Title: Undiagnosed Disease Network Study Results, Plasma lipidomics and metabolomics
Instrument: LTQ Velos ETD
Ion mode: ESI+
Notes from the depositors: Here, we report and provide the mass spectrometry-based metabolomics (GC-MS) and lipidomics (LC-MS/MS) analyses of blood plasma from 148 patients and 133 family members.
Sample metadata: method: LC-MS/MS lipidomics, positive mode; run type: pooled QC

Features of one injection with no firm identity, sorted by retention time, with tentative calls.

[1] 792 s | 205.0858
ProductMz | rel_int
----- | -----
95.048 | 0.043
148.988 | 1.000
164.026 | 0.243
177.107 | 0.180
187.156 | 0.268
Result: Ion formula probably C12H13O3+. This scan alone may not settle the call. Much of the strong signal is not assigned to this ion.

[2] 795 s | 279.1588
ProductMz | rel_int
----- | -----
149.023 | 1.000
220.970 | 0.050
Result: Ion C16H23O4+, likely [M+H]+ of C16H22O4; structure open.
Candidates for C16H22O4 [M+H]+, with the chance of each: Dibutyl phthalate, CCCCOC(=O)c1ccccc1C(=O)OCCCC 30%; Diisobutyl phthalate, CC(C)COC(=O)c1ccccc1C(=O)OCC(C)C 8%; MEHP, CCCCC(CC)COC(=O)c1ccccc1C(=O)O 5%; Octyl hydrogen phthalate, CCCCCCCCOC(=O)c1ccccc1C(=O)O 5%; other 52%
Annotated peaks: 149.023 C8H5O3+

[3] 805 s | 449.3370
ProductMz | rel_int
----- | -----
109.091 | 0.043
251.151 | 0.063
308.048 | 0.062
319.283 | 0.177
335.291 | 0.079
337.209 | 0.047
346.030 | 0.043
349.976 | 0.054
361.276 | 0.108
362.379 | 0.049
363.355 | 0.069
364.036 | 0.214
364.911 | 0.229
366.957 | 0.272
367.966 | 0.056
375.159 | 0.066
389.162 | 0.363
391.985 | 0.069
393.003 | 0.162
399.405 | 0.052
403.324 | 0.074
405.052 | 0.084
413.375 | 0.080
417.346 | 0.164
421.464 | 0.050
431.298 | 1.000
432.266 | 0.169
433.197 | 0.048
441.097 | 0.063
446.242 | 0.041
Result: Ion formula probably C26H45N2O4+. This scan alone may not settle the call. Much of the strong signal is not assigned to this ion.

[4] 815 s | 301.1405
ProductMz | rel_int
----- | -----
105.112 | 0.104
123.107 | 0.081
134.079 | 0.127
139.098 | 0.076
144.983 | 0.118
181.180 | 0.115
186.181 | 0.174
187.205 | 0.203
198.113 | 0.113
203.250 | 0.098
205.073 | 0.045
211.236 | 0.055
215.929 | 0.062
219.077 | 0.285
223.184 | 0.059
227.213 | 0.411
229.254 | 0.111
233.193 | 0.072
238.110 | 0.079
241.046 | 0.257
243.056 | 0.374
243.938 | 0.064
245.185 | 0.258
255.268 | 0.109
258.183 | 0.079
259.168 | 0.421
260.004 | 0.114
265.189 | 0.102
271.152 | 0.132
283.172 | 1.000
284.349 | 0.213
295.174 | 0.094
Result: The ion is C16H22NaO4+. This ion alone may not settle the call. Much of the strong signal is not assigned to this ion.

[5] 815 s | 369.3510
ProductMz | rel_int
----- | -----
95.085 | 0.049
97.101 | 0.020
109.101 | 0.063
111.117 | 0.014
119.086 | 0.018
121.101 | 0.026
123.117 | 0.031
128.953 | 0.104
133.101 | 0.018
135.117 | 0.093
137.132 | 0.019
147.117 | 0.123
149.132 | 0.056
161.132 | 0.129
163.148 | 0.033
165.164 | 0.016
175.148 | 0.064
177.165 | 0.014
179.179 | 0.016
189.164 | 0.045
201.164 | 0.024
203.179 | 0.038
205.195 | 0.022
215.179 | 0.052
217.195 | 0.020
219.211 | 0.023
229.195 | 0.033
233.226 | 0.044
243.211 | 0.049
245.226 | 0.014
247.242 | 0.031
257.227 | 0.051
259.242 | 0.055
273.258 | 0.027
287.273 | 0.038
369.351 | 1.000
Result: Tentatively Cholesterol, CC(C)CCCC(C)C1CCC2C3CC=C4CC(O)CCC4(C)C3CCC12C (C27H46O, [M+H-H2O]+). Class: Steroids and steroid derivatives.
Candidates for C27H46O [M+H-H2O]+, with the chance of each: Cholesterol, CC(C)CCCC(C)C1CCC2C3CC=C4CC(O)CCC4(C)C3CCC12C 61%; other 39%
Annotated peaks: 369.351 C27H45+ precursor; 287.273 C21H35+ (C6H10 lost); 273.258 C20H33+ (C7H12 lost); 259.242 C19H31+; 257.227 C19H29+; 247.242 C18H31+; 245.226 C18H29+; 243.211 C18H27+; 233.226 C17H29+; 229.195 C17H25+; 219.211 C16H27+; 217.195 C16H25+; 215.179 C16H23+; 205.195 C15H25+; 203.179 C15H23+; 201.164 C15H21+; 189.164 C14H21+; 179.179 C13H23+; 177.165 C13H21+; 175.148 C13H19+; 165.164 C12H21+; 163.148 C12H19+; 161.132 C12H17+; 149.132 C11H17+; 147.117 C11H15+; 137.132 C10H17+; 135.117 C10H15+; 133.101 C10H13+; 123.117 C9H15+; 121.101 C9H13+; 119.086 C9H11+; 111.117 C8H15+; 109.101 C8H13+; 97.101 C7H13+; 95.085 C7H11+

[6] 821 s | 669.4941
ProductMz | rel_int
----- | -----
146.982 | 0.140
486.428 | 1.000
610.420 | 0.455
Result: Tentatively the lipid SM 30:1;O2 (C35H71N2O6P, [M+Na]+).
Annotated peaks: 610.420 C32H62NNaO6P+ (C3H9N lost); 486.428 C30H57NNaO2+; 146.982 C2H5NaO4P+

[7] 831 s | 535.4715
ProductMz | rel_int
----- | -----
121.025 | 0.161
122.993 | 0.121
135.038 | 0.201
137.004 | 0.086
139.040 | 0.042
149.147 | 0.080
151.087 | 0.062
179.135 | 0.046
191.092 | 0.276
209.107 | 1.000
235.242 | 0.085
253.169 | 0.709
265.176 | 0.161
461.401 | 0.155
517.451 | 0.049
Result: The ion is C34H63O4+. This scan alone may not settle the call.

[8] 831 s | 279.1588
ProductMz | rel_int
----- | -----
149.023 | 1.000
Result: Tentatively Dibutyl phthalate, CCCCOC(=O)c1ccccc1C(=O)OCCCC or a related isomer (C16H22O4, [M+H]+).
Candidates for C16H22O4 [M+H]+, with the chance of each: Dibutyl phthalate, CCCCOC(=O)c1ccccc1C(=O)OCCCC 52%; Diisobutyl phthalate, CC(C)COC(=O)c1ccccc1C(=O)OCC(C)C 7%; MEHP, CCCCC(CC)COC(=O)c1ccccc1C(=O)O 5%; other 36%
Annotated peaks: 149.023 C8H5O3+

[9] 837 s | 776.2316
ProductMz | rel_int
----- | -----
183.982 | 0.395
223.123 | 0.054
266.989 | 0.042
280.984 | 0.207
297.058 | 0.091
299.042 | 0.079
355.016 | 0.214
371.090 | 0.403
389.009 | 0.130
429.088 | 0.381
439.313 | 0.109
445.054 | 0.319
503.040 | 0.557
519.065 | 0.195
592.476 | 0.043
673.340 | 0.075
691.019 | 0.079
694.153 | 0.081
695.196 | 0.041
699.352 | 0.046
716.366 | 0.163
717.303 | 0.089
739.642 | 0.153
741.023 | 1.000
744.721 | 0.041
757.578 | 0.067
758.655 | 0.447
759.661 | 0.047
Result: Reads as siloxane background ion. This scan alone may not settle the call.

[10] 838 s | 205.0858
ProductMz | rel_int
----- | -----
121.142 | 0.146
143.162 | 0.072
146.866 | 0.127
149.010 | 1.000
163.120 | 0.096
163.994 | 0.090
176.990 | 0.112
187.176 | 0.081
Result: Ion formula probably C12H13O3+. This scan alone may not settle the call. Much of the strong signal is not assigned to this ion.

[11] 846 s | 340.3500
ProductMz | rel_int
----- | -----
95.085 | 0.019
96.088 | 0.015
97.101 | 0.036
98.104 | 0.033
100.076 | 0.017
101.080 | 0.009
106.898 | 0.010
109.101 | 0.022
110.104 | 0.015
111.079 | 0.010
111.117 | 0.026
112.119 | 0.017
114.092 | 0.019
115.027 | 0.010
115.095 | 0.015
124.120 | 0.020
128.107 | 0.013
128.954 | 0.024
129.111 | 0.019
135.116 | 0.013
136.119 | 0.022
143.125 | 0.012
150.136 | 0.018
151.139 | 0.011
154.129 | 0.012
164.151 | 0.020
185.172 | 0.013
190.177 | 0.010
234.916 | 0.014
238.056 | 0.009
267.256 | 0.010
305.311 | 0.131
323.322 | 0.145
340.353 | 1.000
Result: Fragments with one fitting formula: 135.116 C10H15+, 128.107 C7H14NO+, 114.092 C6H12NO+, 111.117 C8H15+, 109.101 C8H13+, 100.076 C5H10NO+, 97.101 C7H13+, 95.085 C7H11+.

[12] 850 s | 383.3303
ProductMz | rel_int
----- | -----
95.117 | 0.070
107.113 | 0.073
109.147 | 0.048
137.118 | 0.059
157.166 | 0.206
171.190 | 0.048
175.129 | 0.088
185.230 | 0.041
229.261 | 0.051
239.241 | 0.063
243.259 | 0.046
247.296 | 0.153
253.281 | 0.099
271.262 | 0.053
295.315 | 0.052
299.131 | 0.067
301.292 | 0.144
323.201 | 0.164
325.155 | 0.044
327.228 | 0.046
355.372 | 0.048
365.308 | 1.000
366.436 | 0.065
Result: Ion formula probably C27H43O+. This scan alone may not settle the call.

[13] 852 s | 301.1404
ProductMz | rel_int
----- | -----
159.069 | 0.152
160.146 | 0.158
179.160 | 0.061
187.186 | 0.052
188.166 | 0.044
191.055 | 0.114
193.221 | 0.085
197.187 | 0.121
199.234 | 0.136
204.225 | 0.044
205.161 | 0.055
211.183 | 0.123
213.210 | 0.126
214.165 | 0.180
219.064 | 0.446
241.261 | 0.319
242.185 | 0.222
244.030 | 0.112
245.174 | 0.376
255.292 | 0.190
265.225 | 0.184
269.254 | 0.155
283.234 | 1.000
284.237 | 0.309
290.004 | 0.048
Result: Ion formula probably C16H22NaO4+.

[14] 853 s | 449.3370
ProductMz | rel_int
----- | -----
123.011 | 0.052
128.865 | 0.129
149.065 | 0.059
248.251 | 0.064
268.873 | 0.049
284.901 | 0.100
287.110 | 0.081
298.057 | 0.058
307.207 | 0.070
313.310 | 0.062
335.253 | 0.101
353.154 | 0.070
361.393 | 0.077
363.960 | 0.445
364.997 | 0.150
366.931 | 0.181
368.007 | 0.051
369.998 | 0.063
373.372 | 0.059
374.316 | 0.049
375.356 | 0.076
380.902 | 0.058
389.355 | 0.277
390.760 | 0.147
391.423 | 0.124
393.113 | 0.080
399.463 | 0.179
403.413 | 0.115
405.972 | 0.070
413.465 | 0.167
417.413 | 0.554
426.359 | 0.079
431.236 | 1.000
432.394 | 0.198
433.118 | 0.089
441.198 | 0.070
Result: Ion formula probably C26H45N2O4+. This scan alone may not settle the call. Much of the strong signal is not assigned to this ion.

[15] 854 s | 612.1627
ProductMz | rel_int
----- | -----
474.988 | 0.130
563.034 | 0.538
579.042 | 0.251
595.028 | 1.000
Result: Reads as siloxane background ion. This scan alone may not settle the call.

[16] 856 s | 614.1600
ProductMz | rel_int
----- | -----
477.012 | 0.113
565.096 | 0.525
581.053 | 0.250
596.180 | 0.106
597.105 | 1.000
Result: Reads as siloxane background ion. This scan alone may not settle the call.
